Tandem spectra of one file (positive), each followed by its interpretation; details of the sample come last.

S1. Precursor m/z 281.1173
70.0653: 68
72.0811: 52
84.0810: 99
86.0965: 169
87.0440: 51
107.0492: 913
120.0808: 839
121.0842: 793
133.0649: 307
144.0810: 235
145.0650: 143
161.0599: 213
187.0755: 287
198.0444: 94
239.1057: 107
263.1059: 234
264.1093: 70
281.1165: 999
Precursor loses H2O to 263.1059. Low-mass fragments fit 144.0810 C10H10N+, 87.0440 C4H7O2+, 86.0965 C5H12N+, 84.0810 C5H10N+, 72.0811 C4H10N+, 70.0653 C4H8N+. Possible markers: 86.0965 (leucine or isoleucine immonium). No formula scored well. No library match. RT 2.8 min.

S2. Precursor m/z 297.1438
70.0655: 72 "C4H8N+"
84.0810: 296 "C5H10N+"
86.0966: 86 "C5H12N+"
126.0915: 48 "C7H12NO+"
130.0863: 155 "C6H12NO2+"
132.0811: 59 "C9H10N+"
144.0808: 282 "C10H10N+"
150.0916: 260 "C9H12NO+"
153.0660: 54 "C7H9N2O2+"
192.1020: 999 "C11H14NO2+"
193.1056: 141
195.1128: 116 "C10H15N2O2+"
213.1227: 48 "C10H17N2O3+ loss of C4H4O2"
237.1238: 286 "C12H17N2O3+ loss of C2H4O2"
255.1340: 472 "C12H19N2O4+ loss of C2H2O"
256.1378: 58
279.1333: 52 "C14H19N2O4+ loss of H2O"
297.1434: 272 "precursor"
Likely formula C14H20N2O5 ([M+H]+, ion C14H21N2O5+). Class: Carboxylic acids and derivatives. Estimated probability 0.90. RT 2.8 min.

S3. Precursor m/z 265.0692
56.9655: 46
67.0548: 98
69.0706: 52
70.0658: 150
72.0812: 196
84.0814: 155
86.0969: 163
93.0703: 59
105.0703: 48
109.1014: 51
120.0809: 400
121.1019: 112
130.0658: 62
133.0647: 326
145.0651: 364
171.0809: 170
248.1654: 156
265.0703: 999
Composition C12H10N4NaO2+; not identified further. Another ion of the same compound would help confirm this. RT 2.7 min.

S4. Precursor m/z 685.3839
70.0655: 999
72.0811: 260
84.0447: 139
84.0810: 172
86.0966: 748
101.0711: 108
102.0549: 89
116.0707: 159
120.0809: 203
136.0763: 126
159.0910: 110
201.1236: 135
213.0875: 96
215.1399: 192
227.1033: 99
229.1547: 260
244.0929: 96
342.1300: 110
Low-mass fragments fit 159.0910 C10H11N2+, 136.0763 C8H10NO+, 116.0707 C5H10NO2+, 102.0549 C4H8NO2+, 101.0711 C4H9N2O+, 86.0966 C5H12N+, 84.0810 C5H10N+, 84.0447 C4H6NO+, 72.0811 C4H10N+, 70.0655 C4H8N+. Possible markers: 86.0966 (leucine or isoleucine immonium), 84.0810 (lysine or pipecolate immonium), 70.0655 (proline immonium). No formula scored well. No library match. RT 2.8 min.

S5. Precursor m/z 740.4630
70.0655: 934
72.0811: 150
84.0810: 74
86.0966: 256
116.0708: 75
120.0811: 75
125.0711: 87
185.0924: 68
187.1078: 154
187.1442: 309
215.1395: 190
229.1549: 585
256.1463: 118 "C17H20O2+•"
284.1393: 148 "C18H20O3+•"
326.2074: 999 "C18H30O5+•"
327.2101: 139
371.1721: 101 "C18H27O8+"
427.2551: 69
Tentative composition C32H70NO17+. Class: Organooxygen compounds. This scan alone may not settle the call. Estimated probability 0.87. RT 2.8 min.

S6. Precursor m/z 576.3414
70.0655: 731 "C4H8N+"
72.0811: 53 "C4H10N+"
86.0966: 464 "C5H12N+"
116.0706: 48 "C5H10NO2+"
120.0808: 215
157.0973: 182 "C7H13N2O2+"
159.0917: 46 "C10H11N2+"
183.1492: 59 "C10H19N2O+"
185.0921: 208 "C8H13N2O3+"
229.1548: 999 "C11H21N2O3+"
230.1581: 110
233.1648: 135 "C14H21N2O+"
261.1595: 74 "C15H21N2O2+"
298.1751: 62 "C14H24N3O4+"
316.1867: 245 "C14H26N3O5+"
[M+H]+ of C29H45N5O7; a weak lead is CCC(C)C(NC(=O)C(CO)NC(=O)C1CCCN1C(=O)C(CC(C)C)NC(=O)C(N)Cc1ccccc1)C(=O)O or something close to it. Class: Polypeptides. Estimated probability 0.52. RT 2.8 min.

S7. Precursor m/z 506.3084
70.0655: 897 "C4H8N+"
72.0811: 299 "C4H10N+"
84.0809: 85 "C5H10N+"
86.0966: 999 "C5H12N+"
116.0707: 100 "C5H10NO2+"
120.0809: 392
128.1069: 122 "C7H14NO+"
132.1021: 80 "C6H14NO2+"
136.0758: 487 "C8H10NO+"
199.1806: 65 "C11H23N2O+"
229.1548: 272 "C11H21N2O3+"
231.1707: 91 "C11H23N2O3+"
235.1442: 223 "C13H19N2O2+"
243.1343: 67 "C11H19N2O4+"
245.1859: 158 "C12H25N2O3+"
249.1593: 138 "C14H21N2O2+"
263.1390: 327 "C14H19N2O3+"
277.1545: 102 "C15H21N2O3+"
Tentative composition C23H44N3O9+. This spectrum alone may not be enough to confirm it. Estimated probability 0.59. RT 2.8 min.

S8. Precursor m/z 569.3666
70.0655: 608 "C4H8N+"
72.0811: 57 "C4H10N+"
86.0966: 409 "C5H12N+"
120.0810: 52
143.1180: 56 "C7H15N2O+"
157.1338: 95 "C8H17N2O+"
185.1285: 200 "C9H17N2O2+"
215.1394: 999 "C10H19N2O3+"
216.1428: 87
229.1546: 100 "C11H21N2O3+"
242.1500: 301 "C11H20N3O3+"
327.2390: 131 "C16H31N4O3+"
355.2345: 61 "C17H31N4O4+"
Likely formula C27H48N6O7 ([M+H]+, ion C27H49N6O7+). This scan alone may not settle the call. Estimated probability 0.80. RT 2.8 min.

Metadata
Organism: Mus musculus
Mass spectrometer: Q Exactive
Study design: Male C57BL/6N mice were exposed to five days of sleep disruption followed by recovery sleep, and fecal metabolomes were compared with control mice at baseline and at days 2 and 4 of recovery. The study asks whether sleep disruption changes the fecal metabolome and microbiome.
Method: C18 UHPLC, Q Exactive, positive mode
Material: feces
Strain: C57BL/6N
Project: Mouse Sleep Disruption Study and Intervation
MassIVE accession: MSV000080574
